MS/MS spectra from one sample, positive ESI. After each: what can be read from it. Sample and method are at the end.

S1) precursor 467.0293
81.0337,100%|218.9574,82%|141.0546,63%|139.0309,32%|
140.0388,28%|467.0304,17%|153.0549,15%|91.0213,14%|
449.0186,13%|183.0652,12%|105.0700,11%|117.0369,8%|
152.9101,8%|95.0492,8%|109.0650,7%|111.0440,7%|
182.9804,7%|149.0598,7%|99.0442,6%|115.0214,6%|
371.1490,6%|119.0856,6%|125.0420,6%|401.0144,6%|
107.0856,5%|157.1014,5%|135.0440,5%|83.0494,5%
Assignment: Neutral losses: H2O to 449.0186. By mass alone: 157.1014 C12H13+, 153.0549 C8H9O3+, 141.0546 C7H9O3+, 119.0856 C9H11+, 111.0440 C6H7O2+, 109.0650 C7H9O+, 107.0856 C8H11+, 105.0700 C8H9+, 99.0442 C5H7O2+, 95.0492 C6H7O+, 83.0494 C5H7O+, 81.0337 C5H5O+. Observed at 398 s.

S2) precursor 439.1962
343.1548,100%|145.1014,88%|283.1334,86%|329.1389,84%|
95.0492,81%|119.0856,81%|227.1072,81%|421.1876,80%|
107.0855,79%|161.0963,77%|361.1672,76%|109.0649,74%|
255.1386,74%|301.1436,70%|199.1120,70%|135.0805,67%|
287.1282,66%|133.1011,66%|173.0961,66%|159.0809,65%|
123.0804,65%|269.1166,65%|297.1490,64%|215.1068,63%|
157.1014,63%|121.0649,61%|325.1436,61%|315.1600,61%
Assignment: C22H31O9+; most likely C22H30O9 as [M+H]+. No structure assigned. (p = 0.78). Observed at 401 s.
Peaks:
- m/z 343.1548 C20H23O5+ (C2H8O4 lost)
- m/z 329.1389 C19H21O5+ (C3H10O4 lost)
- m/z 325.1436 C20H21O4+ (C2H10O5 lost)
- m/z 315.1600 C19H23O4+ (C3H8O5 lost)
- m/z 301.1436 C18H21O4+ (C4H10O5 lost)
- m/z 297.1490 C19H21O3+ (C3H10O6 lost)
- m/z 287.1282 C17H19O4+ (C5H12O5 lost)
- m/z 255.1386 C17H19O2+ (C5H12O7 lost)
- m/z 227.1072 C15H15O2+
- m/z 215.1068 C14H15O2+
- m/z 199.1120 C14H15O+
- m/z 173.0961 C12H13O+
- m/z 161.0963 C11H13O+
- m/z 159.0809 C11H11O+
- m/z 157.1014 C12H13+
- m/z 145.1014 C11H13+
- m/z 135.0805 C9H11O+
- m/z 133.1011 C10H13+
- m/z 123.0804 C8H11O+
- m/z 121.0649 C8H9O+
- m/z 119.0856 C9H11+
- m/z 109.0649 C7H9O+
- m/z 107.0855 C8H11+
- m/z 95.0492 C6H7O+

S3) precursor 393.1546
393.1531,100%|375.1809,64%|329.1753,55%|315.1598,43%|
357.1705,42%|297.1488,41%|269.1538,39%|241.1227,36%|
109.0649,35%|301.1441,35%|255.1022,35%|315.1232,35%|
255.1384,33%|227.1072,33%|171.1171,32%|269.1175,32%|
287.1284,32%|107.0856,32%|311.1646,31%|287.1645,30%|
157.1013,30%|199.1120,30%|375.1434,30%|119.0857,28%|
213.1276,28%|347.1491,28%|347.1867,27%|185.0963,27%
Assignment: C20H25O8+; most likely C20H24O8 as [M+H]+. No structure assigned. (p = 0.87). Observed at 403 s.
Peaks:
- m/z 393.1531 C20H25O8+ (precursor)
- m/z 375.1434 C20H23O7+ (H2O lost)
- m/z 347.1491 C19H23O6+ (CH2O2 lost)
- m/z 315.1598 C19H23O4+ (CH2O4 lost)
- m/z 315.1232 C18H19O5+ (C2H6O3 lost)
- m/z 301.1441 C18H21O4+ (C2H4O4 lost)
- m/z 297.1488 C19H21O3+ (CH4O5 lost)
- m/z 287.1645 C18H23O3+ (C2H2O5 lost)
- m/z 287.1284 C17H19O4+ (C3H6O4 lost)
- m/z 269.1538 C18H21O2+ (C2H4O6 lost)
- m/z 269.1175 C17H17O3+ (C3H8O5 lost)
- m/z 255.1384 C17H19O2+ (C3H6O6 lost)
- m/z 255.1022 C16H15O3+ (C4H10O5 lost)
- m/z 241.1227 C16H17O2+ (C4H8O6 lost)
- m/z 227.1072 C15H15O2+ (C5H10O6 lost)
- m/z 213.1276 C15H17O+ (C5H8O7 lost)
- m/z 199.1120 C14H15O+ (C6H10O7 lost)
- m/z 185.0963 C13H13O+
- m/z 171.1171 C13H15+
- m/z 157.1013 C12H13+
- m/z 119.0857 C9H11+
- m/z 109.0649 C7H9O+
- m/z 107.0856 C8H11+

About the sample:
Source given for the study: environmental samples
MS platform: Q Exactive
Material: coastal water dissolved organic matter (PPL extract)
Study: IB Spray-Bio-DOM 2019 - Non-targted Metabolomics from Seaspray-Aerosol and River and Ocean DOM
